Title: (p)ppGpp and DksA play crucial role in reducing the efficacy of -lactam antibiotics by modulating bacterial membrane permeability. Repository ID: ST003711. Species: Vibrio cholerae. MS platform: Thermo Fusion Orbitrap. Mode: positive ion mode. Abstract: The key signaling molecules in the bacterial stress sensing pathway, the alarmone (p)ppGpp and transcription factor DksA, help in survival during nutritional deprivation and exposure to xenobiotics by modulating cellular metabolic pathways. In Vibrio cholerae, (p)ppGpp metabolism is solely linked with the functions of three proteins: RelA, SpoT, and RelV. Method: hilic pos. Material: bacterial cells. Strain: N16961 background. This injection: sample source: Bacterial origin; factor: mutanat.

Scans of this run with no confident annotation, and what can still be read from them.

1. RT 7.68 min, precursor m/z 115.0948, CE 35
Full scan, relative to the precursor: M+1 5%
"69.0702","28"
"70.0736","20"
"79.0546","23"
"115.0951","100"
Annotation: Composition C6H12NO+; not identified further. The selected precursor is its M+1 isotope peak.

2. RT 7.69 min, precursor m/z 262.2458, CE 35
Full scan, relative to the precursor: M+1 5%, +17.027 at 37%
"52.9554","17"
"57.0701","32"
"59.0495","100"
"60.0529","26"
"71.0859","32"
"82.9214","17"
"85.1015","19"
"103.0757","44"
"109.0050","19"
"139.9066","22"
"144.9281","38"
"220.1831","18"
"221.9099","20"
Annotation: C15H33O3+; most likely C15H32O3 as [M+H]+. No structure assigned. The selected precursor is its M+1 isotope peak.

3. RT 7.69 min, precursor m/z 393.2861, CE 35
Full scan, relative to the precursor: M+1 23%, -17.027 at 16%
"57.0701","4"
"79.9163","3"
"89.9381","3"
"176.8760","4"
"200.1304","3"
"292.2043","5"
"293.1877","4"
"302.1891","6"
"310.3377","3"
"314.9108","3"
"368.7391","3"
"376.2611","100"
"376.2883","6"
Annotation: Tentatively CC(C)(C)C(=O)Nc1cc(NC(=O)C(C)(C)C)cc(NC(=O)C(C)(C)C)c1 (C21H33N3O3, [M+NH4]+).
Peak assignments: m/z 292.2043 C16H26N3O2+ loss of C5H11NO | m/z 293.1877 C16H25N2O3+ loss of C5H12N2 | m/z 376.2611 C21H34N3O3+ loss of NH3
Possible structures for C21H33N3O3 [M+NH4]+ (probability): CC(C)(C)C(=O)Nc1cc(NC(=O)C(C)(C)C)cc(NC(=O)C(C)(C)C)c1: 0.62 | N-[3,5-bis(2-methylbutanoylamino)phenyl]-2-methylbutanamide, CCC(C)C(=O)Nc1cc(NC(=O)C(C)CC)cc(NC(=O)C(C)CC)c1: 0.05 | something else: 0.33
